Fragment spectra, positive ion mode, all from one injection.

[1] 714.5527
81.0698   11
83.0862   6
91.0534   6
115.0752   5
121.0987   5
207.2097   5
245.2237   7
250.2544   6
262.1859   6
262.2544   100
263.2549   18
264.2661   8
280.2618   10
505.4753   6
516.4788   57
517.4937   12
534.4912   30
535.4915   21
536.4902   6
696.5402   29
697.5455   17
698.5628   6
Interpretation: Tentatively the lipid HexCer 34:2;O3 (C40H75NO9, [M+H]+). Elutes at 495 s.
Fragment ions: 696.5402 = C40H74NO8+; 534.4912 = C34H64NO3+; 516.4788 = C34H62NO2+; 505.4753 = C37H61+; 262.2544 = C18H32N+; 250.2544 = C17H32N+; 115.0752 = C6H11O2+; 91.0534 = C7H7+; 83.0862 = C6H11+; 81.0698 = C6H9+

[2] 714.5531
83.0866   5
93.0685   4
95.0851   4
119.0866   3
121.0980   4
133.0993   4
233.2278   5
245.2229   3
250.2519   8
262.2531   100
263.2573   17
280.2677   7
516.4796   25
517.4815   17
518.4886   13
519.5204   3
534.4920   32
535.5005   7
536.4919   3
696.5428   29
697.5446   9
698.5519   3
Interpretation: Ion C40H76NO9+, likely [M+H]+ of C40H75NO9; structure open. Likely class: Sphingolipids. A better scan would help confirm this. Elutes at 496 s.
Fragment ions: 696.5428 = C40H74NO8+; 517.4815 = C31H65O5+; 516.4796 = C34H62NO2+; 262.2531 = C18H32N+; 233.2278 = C17H29+; 83.0866 = C6H11+

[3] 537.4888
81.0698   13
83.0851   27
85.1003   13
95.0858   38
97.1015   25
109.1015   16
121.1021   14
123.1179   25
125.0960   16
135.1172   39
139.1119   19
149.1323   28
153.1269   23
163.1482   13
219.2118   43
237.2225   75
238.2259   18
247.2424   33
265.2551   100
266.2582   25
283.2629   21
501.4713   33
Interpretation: Ion formula C34H65O4+; adduct and structure open. Likely class: Fatty Acyls. Elutes at 495 s.
Fragment ions: 283.2629 = C18H35O2+; 247.2424 = C18H31+; 237.2225 = C16H29O+; 219.2118 = C16H27+; 163.1482 = C12H19+; 153.1269 = C10H17O+; 149.1323 = C11H17+; 139.1119 = C9H15O+; 135.1172 = C10H15+; 125.0960 = C8H13O+; 123.1179 = C9H15+; 121.1021 = C9H13+; 109.1015 = C8H13+; 97.1015 = C7H13+; 95.0858 = C7H11+; 85.1003 = C6H13+; 83.0851 = C6H11+; 81.0698 = C6H9+

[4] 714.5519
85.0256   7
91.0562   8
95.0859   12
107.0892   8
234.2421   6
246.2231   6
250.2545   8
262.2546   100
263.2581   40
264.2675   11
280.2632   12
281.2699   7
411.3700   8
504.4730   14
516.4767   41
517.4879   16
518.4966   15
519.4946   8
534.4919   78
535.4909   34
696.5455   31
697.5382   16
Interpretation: Tentatively the lipid HexCer 34:2;O3 (C40H75NO9, [M+H]+). Elutes at 497 s.

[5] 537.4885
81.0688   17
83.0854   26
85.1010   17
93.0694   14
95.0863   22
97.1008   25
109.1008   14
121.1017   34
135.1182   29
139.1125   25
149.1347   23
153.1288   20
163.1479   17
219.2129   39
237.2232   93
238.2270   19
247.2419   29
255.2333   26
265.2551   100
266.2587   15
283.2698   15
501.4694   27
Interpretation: Ion formula C34H65O4+; adduct and structure open. A better scan would help confirm this. Elutes at 495 s.

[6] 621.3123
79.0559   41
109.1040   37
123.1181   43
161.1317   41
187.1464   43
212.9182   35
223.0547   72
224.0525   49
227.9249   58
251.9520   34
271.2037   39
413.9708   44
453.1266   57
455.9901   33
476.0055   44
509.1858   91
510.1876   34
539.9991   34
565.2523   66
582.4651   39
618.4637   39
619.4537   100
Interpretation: Ion formula C33H51O7P2+; adduct and structure open. A better scan would help confirm this. Elutes at 492 s.

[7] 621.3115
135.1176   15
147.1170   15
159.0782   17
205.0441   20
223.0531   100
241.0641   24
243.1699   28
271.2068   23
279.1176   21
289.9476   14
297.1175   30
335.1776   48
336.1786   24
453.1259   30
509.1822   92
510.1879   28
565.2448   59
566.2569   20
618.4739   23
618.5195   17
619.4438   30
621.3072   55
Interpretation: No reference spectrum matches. No confident formula. Fragments with one fitting formula: 147.1170 C11H15+, 135.1176 C10H15+. Elutes at 490 s.

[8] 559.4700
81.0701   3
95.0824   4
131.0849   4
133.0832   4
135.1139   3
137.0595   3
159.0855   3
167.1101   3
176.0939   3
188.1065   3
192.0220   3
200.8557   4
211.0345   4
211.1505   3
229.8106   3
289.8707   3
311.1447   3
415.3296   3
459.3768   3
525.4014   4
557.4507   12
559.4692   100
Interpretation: Ion formula probably C34H64NaO4+. This ion alone may not settle the call. Elutes at 495 s.

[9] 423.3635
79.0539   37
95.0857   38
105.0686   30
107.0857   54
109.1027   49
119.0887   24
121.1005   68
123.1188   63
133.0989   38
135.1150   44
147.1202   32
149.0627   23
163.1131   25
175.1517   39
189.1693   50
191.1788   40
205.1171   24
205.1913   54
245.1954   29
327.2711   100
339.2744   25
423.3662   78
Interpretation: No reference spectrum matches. No confident formula. Fragments with one fitting formula: 107.0857 C8H11+, 95.0857 C7H11+, 79.0539 C6H7+. Elutes at 487 s.

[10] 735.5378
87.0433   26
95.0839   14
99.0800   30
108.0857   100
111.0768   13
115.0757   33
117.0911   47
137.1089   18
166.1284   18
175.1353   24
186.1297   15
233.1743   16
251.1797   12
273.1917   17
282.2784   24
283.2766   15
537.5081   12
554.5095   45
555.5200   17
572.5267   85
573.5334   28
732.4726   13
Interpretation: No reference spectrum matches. No confident formula. Fragments with one fitting formula: 117.0911 C6H13O2+, 115.0757 C6H11O2+. Elutes at 493 s.

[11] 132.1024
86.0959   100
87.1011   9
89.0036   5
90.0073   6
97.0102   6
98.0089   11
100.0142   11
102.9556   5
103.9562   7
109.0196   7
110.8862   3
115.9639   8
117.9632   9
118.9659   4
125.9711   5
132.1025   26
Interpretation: Ion C6H14NO2+, likely [M+H]+ of C6H13NO2; structure open. Likely class: Carboxylic acids and derivatives. A better scan would help confirm this. Elutes at 493 s.
Structure candidates for C6H13NO2 [M+H]+, most likely first: Leucine, CC(C)CC(N)C(=O)O: 0.12; Isoleucine, CCC(C)C(N)C(=O)O: 0.06; Norleucine, CCCCC(N)C(=O)O: 0.04; not listed: 0.78
Fragment ions: 132.1025 = C6H14NO2+ (precursor); 86.0959 = C5H12N+

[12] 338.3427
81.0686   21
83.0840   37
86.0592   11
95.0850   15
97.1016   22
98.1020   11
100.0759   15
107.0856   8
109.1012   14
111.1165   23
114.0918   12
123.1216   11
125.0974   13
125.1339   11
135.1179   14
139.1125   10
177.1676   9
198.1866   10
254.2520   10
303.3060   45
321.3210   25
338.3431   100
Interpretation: Probably FA 22:1 amide, C22H43NO, as [M+H]+. Elutes at 487 s.

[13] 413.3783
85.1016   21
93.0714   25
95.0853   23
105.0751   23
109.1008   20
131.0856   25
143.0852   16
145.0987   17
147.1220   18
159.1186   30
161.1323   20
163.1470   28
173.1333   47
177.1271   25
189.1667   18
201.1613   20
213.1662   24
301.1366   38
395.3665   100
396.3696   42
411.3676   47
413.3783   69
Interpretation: Ion formula C29H49O+; adduct and structure open. Elutes at 489 s.

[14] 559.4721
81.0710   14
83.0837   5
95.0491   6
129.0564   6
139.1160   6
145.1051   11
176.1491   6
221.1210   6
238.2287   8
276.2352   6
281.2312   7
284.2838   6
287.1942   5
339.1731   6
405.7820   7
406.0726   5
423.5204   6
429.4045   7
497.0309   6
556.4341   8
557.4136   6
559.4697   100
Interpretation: Ion formula C34H64NaO4+; adduct and structure open. This ion alone may not settle the call. Elutes at 494 s.

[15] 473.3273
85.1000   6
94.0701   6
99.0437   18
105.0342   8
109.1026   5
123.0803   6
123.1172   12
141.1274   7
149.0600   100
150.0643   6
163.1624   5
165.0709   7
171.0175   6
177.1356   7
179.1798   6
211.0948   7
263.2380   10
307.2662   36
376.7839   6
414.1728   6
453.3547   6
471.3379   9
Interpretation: Ion formula probably C29H45O5+. Elutes at 492 s.
Fragment ions: 263.2380 = C18H31O+; 179.1798 = C13H23+; 165.0709 = C13H9+; 149.0600 = C9H9O2+; 141.1274 = C9H17O+; 123.1172 = C9H15+; 123.0803 = C8H11O+; 105.0342 = C7H5O+; 99.0437 = C5H7O2+

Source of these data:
Source: Homo sapiens
MS platform: maXis
Preparation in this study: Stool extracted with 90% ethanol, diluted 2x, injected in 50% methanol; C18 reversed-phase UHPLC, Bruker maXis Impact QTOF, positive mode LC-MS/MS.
Cesarean delivery: No
Extract: 90% ethanol
Treatment: antibiotic use: <1 week
Clinical group: rotavirus vaccine non-responder
Material: stool
Study: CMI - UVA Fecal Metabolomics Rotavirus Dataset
Tags: CMI, GNPS, Fecal, Metabolomics
